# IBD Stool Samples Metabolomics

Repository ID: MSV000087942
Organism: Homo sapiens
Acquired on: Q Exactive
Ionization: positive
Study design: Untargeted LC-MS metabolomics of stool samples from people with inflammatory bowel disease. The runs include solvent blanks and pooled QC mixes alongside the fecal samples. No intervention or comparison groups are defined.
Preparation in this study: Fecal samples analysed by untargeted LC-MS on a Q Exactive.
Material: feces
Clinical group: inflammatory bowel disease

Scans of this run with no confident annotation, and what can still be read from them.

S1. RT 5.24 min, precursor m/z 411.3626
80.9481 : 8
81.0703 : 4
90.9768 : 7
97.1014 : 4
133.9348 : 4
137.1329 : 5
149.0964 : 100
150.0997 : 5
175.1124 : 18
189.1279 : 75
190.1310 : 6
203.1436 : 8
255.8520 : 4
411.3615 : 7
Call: [M+H]+ of C29H46O; a weak lead is CC(C)=CCCC(C)CCCC(C)=CCCC1(C)CCc2cc(C)c(C)c(C)c2O1 or something close to it. Likely class: Prenol lipids.
Ranked candidates: CC(C)=CCCC(C)CCCC(C)=CCCC1(C)CCc2cc(C)c(C)c(C)c2O1 as [M+H]+, p=0.09; CC(C)=CCCC(C)CCCC(C)CCCC1(C)CCc2c(C)c(O)c(C)c(C)c2O1 as [M+H-H2O]+, p=0.06; CC(C)=CCCC(C)CCCC(C)=CCCC1(C)CCc2c(C)cc(C)c(C)c2O1 as [M+H]+ (in silico), p=0.03; none of these, p=0.82
Peak assignments: 411.3615 precursor; 203.1436 C14H19O+; 189.1279 C13H17O+; 175.1124 C12H15O+; 149.0964 C10H13O+; 137.1329 C10H17+; 81.0703 C6H9+

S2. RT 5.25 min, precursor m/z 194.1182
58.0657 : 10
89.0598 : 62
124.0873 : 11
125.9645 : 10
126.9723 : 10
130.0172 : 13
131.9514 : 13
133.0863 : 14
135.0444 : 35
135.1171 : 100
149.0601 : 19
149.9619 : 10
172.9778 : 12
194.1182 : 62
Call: Tentative composition C11H16NO2+. A better scan would help confirm this.
Ranked candidates: (3-carboxyphenyl)methyl-trimethylazanium, C[N+](C)(C)Cc1cccc(C(=O)O)c1 as [M]+, p=0.24; (4-carboxyphenyl)methyl-trimethylazanium, C[N+](C)(C)Cc1ccc(C(=O)O)cc1 as [M]+, p=0.13; 1,3-Benzodioxolylbutanamine, CCC(N)Cc1ccc2c(c1)OCO2 as [M+H]+, p=0.05; none of these, p=0.58
Peak assignments: 194.1182 precursor; 149.0601 C9H9O2+ loss of C2H7N; 135.1171 C10H15+ loss of CHNO2; 135.0444 C8H7O2+ loss of C3H9N; 58.0657 C3H8N+ loss of C8H8O2

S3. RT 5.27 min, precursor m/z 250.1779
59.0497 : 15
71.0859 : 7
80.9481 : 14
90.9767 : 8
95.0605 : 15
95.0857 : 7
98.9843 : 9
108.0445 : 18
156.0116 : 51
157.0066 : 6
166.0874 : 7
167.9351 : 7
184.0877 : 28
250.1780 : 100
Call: Ion formula C13H25NNaO2+; adduct and structure open. This ion alone may not settle the call.

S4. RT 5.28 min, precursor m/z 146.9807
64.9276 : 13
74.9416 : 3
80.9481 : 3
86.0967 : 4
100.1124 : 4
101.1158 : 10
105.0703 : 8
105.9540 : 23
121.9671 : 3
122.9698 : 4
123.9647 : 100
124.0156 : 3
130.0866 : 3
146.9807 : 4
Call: Likely inorganic or metal-containing ion.

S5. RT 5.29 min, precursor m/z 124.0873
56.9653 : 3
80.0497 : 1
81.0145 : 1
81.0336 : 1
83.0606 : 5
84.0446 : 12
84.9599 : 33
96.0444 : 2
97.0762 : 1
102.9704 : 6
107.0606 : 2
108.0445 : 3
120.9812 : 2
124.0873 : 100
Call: Tentative composition C6H10N3+. This spectrum alone may not be enough to confirm it.

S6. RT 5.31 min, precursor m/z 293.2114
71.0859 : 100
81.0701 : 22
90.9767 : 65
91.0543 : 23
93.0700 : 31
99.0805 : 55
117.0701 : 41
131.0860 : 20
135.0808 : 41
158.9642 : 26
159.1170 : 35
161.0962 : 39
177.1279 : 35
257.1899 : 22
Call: A weak lead: FA 18:4;O, C18H28O3, [M+H]+.
Peak assignments: 257.1899 C18H25O+ loss of 2 H2O; 177.1279 C12H17O+ loss of C6H12O2; 161.0962 C11H13O+ loss of C7H16O2; 159.1170 C12H15+ loss of C6H14O3; 135.0808 C9H11O+ loss of C9H18O2; 131.0860 C10H11+ loss of C8H18O3; 117.0701 C9H9+ loss of C9H20O3; 99.0805 C6H11O+ loss of C12H18O2; 93.0700 C7H9+; 91.0543 C7H7+; 81.0701 C6H9+; 71.0859 C5H11+

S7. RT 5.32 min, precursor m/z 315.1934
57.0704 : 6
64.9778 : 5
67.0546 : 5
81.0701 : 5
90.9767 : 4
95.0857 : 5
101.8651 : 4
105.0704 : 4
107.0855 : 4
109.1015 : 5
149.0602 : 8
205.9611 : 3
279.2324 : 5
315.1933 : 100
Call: A weak lead: FA 18:4;O, C18H28O3, [M+Na]+. This ion alone may not settle the call.
Peak assignments: 315.1933 precursor; 149.0602 C9H9O2+ loss of C9H19NaO; 109.1015 C8H13+; 107.0855 C8H11+; 105.0704 C8H9+; 95.0857 C7H11+; 81.0701 C6H9+; 67.0546 C5H7+; 57.0704 C4H9+

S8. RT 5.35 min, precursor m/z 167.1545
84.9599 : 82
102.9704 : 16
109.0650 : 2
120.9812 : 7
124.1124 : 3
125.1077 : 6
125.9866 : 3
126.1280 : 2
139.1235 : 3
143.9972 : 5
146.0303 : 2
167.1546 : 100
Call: Tentative composition C10H19N2+. This spectrum alone may not be enough to confirm it.

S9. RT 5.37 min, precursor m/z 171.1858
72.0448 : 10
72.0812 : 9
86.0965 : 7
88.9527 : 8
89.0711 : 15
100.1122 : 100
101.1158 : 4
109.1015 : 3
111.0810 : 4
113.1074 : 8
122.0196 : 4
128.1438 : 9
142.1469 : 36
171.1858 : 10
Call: Likely formula C10H22N2 ([M+H]+, ion C10H23N2+).
Ranked candidates for C10H22N2 [M+H]+: N,N,N',N'-tetraethylethene-1,2-diamine, CCN(C=CN(CC)CC)CC, p=0.17; none of these, p=0.83
Peak assignments: 171.1858 precursor; 128.1438 C8H18N+ loss of C2H5N; 113.1074 C6H13N2+ loss of C4H10; 100.1122 C6H14N+ loss of C4H9N; 86.0965 C5H12N+ loss of C5H11N; 72.0812 C4H10N+ loss of C6H13N

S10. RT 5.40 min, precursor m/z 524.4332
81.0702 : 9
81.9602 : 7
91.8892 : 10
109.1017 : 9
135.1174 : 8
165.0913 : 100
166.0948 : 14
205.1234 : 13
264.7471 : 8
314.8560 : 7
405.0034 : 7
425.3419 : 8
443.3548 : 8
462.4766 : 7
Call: Tentative composition C31H58NO5+. A better scan would help confirm this.
Peak assignments: 425.3419 C29H45O2+ loss of C2H13NO3; 205.1234 C13H17O2+; 165.0913 C10H13O2+; 135.1174 C10H15+; 109.1017 C8H13+; 81.0702 C6H9+

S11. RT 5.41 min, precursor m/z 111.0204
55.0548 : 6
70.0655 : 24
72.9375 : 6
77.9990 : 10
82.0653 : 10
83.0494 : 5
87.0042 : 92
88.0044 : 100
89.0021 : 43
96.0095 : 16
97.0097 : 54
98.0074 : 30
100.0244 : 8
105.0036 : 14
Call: Unassigned.

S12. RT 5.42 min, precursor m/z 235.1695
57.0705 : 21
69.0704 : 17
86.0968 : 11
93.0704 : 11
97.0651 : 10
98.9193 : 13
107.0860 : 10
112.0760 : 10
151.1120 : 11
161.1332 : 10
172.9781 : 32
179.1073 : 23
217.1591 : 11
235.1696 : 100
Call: Precursor loses H2O to 217.1591, C4H8 to 179.1073. By mass alone: 161.1332 C12H17+, 151.1120 C10H15O+, 107.0860 C8H11+, 97.0651 C6H9O+, 93.0704 C7H9+, 86.0968 C5H12N+, 69.0704 C5H9+, 57.0705 C4H9+. Commonly read as 86.0968 (leucine or isoleucine immonium), though other structures fit.

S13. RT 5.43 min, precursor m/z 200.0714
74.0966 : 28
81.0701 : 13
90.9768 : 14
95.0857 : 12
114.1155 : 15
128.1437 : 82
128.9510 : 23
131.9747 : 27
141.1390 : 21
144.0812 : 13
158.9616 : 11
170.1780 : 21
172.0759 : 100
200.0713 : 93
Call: Precursor loses CO to 172.0759. By mass alone: 144.0812 C10H10N+.

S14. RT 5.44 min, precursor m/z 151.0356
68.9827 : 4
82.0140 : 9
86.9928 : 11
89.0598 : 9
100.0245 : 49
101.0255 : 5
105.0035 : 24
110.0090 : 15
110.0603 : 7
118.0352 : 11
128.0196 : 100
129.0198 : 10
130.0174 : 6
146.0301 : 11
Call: Probably not a sample metabolite as such: magnesium adduct ion, MgC5H7N2O2+.

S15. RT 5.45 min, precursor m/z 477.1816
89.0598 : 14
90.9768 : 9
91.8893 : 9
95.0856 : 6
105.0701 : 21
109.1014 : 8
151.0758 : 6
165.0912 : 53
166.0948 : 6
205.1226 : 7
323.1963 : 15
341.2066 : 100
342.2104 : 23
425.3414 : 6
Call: By mass alone: 151.0758 C9H11O2+, 109.1014 C8H13+, 105.0701 C8H9+, 95.0856 C7H11+, 89.0598 C4H9O2+.
